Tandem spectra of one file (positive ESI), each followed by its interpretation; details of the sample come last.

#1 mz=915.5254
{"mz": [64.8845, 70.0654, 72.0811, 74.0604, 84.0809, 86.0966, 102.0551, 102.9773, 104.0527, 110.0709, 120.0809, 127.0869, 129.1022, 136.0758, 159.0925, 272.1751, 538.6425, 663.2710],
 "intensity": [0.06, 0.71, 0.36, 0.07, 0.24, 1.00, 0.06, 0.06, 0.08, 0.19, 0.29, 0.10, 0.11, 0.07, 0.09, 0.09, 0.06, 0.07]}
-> Low-mass fragments fit 136.0758 C8H10NO+, 127.0869 C6H11N2O+, 120.0809 C8H10N+, 110.0709 C5H8N3+, 102.0551 C4H8NO2+, 86.0966 C5H12N+, 84.0809 C5H10N+, 74.0604 C3H8NO+, 72.0811 C4H10N+, 70.0654 C4H8N+. Often a marker: 120.0809 (phenylalanine immonium), 110.0709 (histidine immonium), 86.0966 (leucine or isoleucine immonium); isomers are possible. It comes off at 3.7 min.

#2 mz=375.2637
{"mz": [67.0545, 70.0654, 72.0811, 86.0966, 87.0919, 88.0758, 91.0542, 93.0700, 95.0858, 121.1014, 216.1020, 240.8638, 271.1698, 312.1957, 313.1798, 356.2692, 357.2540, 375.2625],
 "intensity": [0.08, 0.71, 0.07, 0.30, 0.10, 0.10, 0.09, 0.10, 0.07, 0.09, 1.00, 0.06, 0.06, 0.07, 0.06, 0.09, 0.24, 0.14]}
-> The ion is C22H35N2O3+. A better scan would help confirm this. It comes off at 4.1 min.
Annotated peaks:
  67.0545: C5H7+
  70.0654: C4H8N+
  72.0811: C4H10N+
  86.0966: C5H12N+
  87.0919: C4H11N2+
  88.0758: C4H10NO+
  91.0542: C7H7+
  93.0700: C7H9+
  95.0858: C7H11+
  121.1014: C9H13+
  216.1020: C13H14NO2+ (C9H21NO lost)
  271.1698: C18H23O2+ (C4H12N2O lost)
  312.1957: C20H26NO2+ (C2H9NO lost)
  357.2540: C22H33N2O2+ (H2O lost)
  375.2625: C22H35N2O3+ precursor

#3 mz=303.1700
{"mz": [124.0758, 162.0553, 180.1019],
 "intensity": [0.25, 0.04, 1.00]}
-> Ion formula probably C17H23N2O3+. It comes off at 4.2 min.
Annotated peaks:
  124.0758: C7H10NO+ (C10H13NO2 lost)
  162.0553: C9H8NO2+ (C8H15NO lost)
  180.1019: C10H14NO2+ (C7H9NO lost)

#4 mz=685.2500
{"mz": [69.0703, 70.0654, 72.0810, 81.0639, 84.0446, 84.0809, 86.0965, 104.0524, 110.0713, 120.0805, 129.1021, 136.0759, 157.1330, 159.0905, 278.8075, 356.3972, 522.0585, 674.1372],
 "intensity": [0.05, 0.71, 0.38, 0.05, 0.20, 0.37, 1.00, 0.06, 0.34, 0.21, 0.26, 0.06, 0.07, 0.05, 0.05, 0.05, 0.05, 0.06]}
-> Candidate ion formulas, none certain: C36H37N4O10+, score 0.09. Low-mass fragments fit 136.0759 C8H10NO+, 120.0805 C8H10N+, 110.0713 C5H8N3+, 86.0965 C5H12N+, 84.0809 C5H10N+, 84.0446 C4H6NO+, 72.0810 C4H10N+, 70.0654 C4H8N+. Often a marker: 120.0805 (phenylalanine immonium), 110.0713 (histidine immonium), 86.0965 (leucine or isoleucine immonium); isomers are possible. It comes off at 4.2 min.

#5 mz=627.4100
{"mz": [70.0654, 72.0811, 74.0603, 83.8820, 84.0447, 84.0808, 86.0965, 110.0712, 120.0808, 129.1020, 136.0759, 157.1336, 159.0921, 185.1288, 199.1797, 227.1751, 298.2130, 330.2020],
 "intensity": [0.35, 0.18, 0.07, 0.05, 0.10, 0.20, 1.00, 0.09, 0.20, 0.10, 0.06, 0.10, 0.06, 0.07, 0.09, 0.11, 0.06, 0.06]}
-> Low-mass fragments fit 159.0921 C10H11N2+, 157.1336 C8H17N2O+, 136.0759 C8H10NO+, 120.0808 C8H10N+, 110.0712 C5H8N3+, 86.0965 C5H12N+, 84.0808 C5H10N+, 84.0447 C4H6NO+, 74.0603 C3H8NO+, 72.0811 C4H10N+, 70.0654 C4H8N+. Often a marker: 120.0808 (phenylalanine immonium), 86.0965 (leucine or isoleucine immonium), 84.0808 (lysine or pipecolate immonium); isomers are possible. It comes off at 4.2 min.

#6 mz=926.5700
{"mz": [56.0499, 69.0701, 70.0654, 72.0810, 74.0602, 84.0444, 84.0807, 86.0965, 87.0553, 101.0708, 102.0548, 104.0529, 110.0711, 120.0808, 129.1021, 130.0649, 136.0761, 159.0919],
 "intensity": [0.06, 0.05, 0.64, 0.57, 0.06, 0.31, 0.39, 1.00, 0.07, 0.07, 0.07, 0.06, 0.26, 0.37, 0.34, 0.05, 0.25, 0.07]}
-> Low-mass fragments fit 159.0919 C10H11N2+, 136.0761 C8H10NO+, 120.0808 C8H10N+, 110.0711 C5H8N3+, 102.0548 C4H8NO2+, 101.0708 C4H9N2O+, 87.0553 C3H7N2O+, 86.0965 C5H12N+, 84.0807 C5H10N+, 84.0444 C4H6NO+, 74.0602 C3H8NO+, 72.0810 C4H10N+, 70.0654 C4H8N+, 69.0701 C5H9+, 56.0499 C3H6N+. Often a marker: 136.0761 (tyrosine immonium), 120.0808 (phenylalanine immonium), 110.0711 (histidine immonium); isomers are possible. It comes off at 5.0 min.

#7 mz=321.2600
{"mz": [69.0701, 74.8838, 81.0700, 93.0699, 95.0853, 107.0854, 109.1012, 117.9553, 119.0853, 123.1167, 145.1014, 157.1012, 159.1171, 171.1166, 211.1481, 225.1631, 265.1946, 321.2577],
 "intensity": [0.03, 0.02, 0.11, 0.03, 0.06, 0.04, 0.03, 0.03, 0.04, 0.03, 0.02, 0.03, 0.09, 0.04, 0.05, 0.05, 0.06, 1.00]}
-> Low-mass fragments fit 123.1167 C9H15+, 119.0853 C9H11+, 109.1012 C8H13+, 107.0854 C8H11+, 95.0853 C7H11+, 93.0699 C7H9+, 81.0700 C6H9+, 69.0701 C5H9+. It comes off at 5.2 min.

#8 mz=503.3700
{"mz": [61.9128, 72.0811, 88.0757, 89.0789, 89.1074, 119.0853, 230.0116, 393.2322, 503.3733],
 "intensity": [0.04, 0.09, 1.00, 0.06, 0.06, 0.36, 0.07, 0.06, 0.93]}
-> Low-mass fragments fit 119.0853 C9H11+, 89.1074 C4H13N2+, 88.0757 C4H10NO+, 72.0811 C4H10N+. It comes off at 5.5 min.

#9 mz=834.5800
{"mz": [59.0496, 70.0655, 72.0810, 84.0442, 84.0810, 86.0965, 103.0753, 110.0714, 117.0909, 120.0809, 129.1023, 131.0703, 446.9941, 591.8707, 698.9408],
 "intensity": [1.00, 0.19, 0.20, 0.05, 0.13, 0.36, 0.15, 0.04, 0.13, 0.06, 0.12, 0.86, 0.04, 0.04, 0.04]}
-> Low-mass fragments fit 131.0703 C6H11O3+, 120.0809 C8H10N+, 117.0909 C6H13O2+, 103.0753 C5H11O2+, 86.0965 C5H12N+, 84.0810 C5H10N+, 72.0810 C4H10N+, 70.0655 C4H8N+, 59.0496 C3H7O+. Often a marker: 86.0965 (leucine or isoleucine immonium), 70.0655 (proline immonium); isomers are possible. It comes off at 5.7 min.

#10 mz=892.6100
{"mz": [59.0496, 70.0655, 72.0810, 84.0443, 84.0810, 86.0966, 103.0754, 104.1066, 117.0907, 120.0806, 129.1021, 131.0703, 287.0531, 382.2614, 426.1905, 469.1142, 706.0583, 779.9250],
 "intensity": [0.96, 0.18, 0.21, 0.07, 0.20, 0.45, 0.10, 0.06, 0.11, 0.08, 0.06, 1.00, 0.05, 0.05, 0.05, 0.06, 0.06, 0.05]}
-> Low-mass fragments fit 131.0703 C6H11O3+, 120.0806 C8H10N+, 117.0907 C6H13O2+, 104.1066 C5H14NO+, 103.0754 C5H11O2+, 86.0966 C5H12N+, 84.0810 C5H10N+, 84.0443 C4H6NO+, 72.0810 C4H10N+, 70.0655 C4H8N+, 59.0496 C3H7O+. Often a marker: 86.0966 (leucine or isoleucine immonium), 84.0810 (lysine or pipecolate immonium), 70.0655 (proline immonium); isomers are possible. It comes off at 6.0 min.

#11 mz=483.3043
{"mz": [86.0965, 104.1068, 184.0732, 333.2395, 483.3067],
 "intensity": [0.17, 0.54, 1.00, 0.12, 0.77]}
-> Low-mass fragments fit 104.1068 C5H14NO+, 86.0965 C5H12N+. Often a marker: 104.1068 (choline); isomers are possible. It comes off at 6.1 min.

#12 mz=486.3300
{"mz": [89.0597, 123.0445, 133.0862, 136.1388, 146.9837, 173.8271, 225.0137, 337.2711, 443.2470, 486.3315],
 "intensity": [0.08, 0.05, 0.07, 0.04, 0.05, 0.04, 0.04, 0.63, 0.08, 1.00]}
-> Low-mass fragments fit 133.0862 C6H13O3+, 123.0445 C7H7O2+, 89.0597 C4H9O2+. It comes off at 6.7 min.

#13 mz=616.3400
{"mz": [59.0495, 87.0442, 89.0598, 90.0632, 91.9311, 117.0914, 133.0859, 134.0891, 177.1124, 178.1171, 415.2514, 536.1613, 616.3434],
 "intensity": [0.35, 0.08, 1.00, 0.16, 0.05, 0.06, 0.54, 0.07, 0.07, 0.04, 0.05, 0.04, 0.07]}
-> Low-mass fragments fit 133.0859 C6H13O3+, 117.0914 C6H13O2+, 89.0598 C4H9O2+, 87.0442 C4H7O2+, 59.0495 C3H7O+. Often a marker: 133.0859 (polyethylene glycol unit), 89.0598 (polyethylene glycol unit); isomers are possible. It comes off at 7.1 min.

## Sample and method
Organism or sample type: Mus musculus
Mass spectrometer: Q Exactive
Preparation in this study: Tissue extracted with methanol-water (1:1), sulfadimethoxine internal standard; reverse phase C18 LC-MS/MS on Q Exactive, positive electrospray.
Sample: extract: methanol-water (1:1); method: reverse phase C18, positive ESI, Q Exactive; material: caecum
Project: ABX 3D Mouse Plates 1-16
Repository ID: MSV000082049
